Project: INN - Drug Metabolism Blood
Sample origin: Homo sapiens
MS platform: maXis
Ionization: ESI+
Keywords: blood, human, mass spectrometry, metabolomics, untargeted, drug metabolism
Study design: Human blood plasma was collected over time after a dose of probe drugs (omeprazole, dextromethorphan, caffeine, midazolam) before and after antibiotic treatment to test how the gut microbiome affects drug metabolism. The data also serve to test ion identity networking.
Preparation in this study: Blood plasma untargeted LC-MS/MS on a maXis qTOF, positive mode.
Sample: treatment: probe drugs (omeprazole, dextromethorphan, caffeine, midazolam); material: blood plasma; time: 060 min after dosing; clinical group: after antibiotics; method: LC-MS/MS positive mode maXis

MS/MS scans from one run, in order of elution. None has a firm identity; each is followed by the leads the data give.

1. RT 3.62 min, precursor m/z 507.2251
  215.1061(20.5) <C14H15O2+>
  225.1283(7.0) <C16H17O+>
  243.1376(7.7) <C16H19O2+>
  267.1710(42.0)
  268.1794(6.1)
  285.1837(100.0) <C19H25O2+>
  286.1858(30.0)
  287.1953(6.3)
  289.1472(7.9)
  303.1936(9.9) <C19H27O3+>
  331.1905(74.6) <C20H27O4+>
  332.1944(32.3)
  461.2132(20.4) <C25H33O8+ (loss of CH2O2)>
  462.2159(8.7)
Result: C26H35O10+; most likely C26H34O10 as [M+H]+. No structure assigned.

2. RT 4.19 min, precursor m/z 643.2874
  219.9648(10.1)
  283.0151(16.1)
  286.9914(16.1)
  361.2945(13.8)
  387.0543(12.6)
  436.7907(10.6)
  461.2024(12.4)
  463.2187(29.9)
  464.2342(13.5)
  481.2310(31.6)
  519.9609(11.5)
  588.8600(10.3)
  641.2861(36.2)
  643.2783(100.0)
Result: Precursor loses C6H10O5 to 481.2310, C6H12O6 to 463.2187. No confident formula. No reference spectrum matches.

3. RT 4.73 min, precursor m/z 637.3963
  127.0179(6.8)
  153.0903(5.3) <C9H13O2+>
  165.0902(100.0) <C10H13O2+>
  166.0945(7.6)
  227.1979(13.3) <C14H27O2+>
  309.2056(5.6) <C18H29O4+>
  362.2621(5.5)
  443.3686(18.2)
  444.3543(9.7)
  461.3606(5.5) <C29H49O4+>
  567.2377(6.4)
  569.2888(8.3)
  616.2258(5.9)
  635.3870(5.8)
Result: Best ion formula, uncertain: C35H57O10+.

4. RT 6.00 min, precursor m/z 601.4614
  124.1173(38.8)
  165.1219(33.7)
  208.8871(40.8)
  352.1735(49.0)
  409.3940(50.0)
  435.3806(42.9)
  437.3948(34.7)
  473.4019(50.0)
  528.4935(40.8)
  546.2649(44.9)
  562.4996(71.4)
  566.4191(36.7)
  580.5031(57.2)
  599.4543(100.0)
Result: Precursor loses H2O + NH3 to 566.4191. Small ions: 165.1219 C6H17N2O3+. No confident formula. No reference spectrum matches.

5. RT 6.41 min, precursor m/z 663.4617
  161.1343(7.8) <C12H17+>
  327.0781(9.2)
  383.1421(14.3) <C22H24O4P+>
  439.2028(24.8) <C26H32O4P+>
  440.2046(13.9)
  482.7387(8.7)
  495.2665(85.9) <C30H40O4P+>
  496.2673(30.6)
  551.3283(89.7) <C34H48O4P+>
  552.3256(24.6)
  607.3903(79.2) <C38H56O4P+ (loss of C4H8)>
  608.3969(33.4)
  661.5264(8.0)
  663.4554(100.0) <precursor>
Result: Best ion formula, uncertain: C42H64O4P+. A better scan would help confirm this.
Structure candidates for C42H63O4P [M+H]+, most likely first: Tris(2,4-di-tert-butylphenyl)phosphate, CC(C)(C)c1ccc(OP(=O)(Oc2ccc(C(C)(C)C)cc2C(C)(C)C)Oc2ccc(C(C)(C)C)cc2C(C)(C)C)c(C(C)(C)C)c1 0.32 | tris(2,6-ditert-butylphenyl) phosphate, CC(C)(C)c1cccc(C(C)(C)C)c1OP(=O)(Oc1c(C(C)(C)C)cccc1C(C)(C)C)Oc1c(C(C)(C)C)cccc1C(C)(C)C 0.03 | none of these 0.65
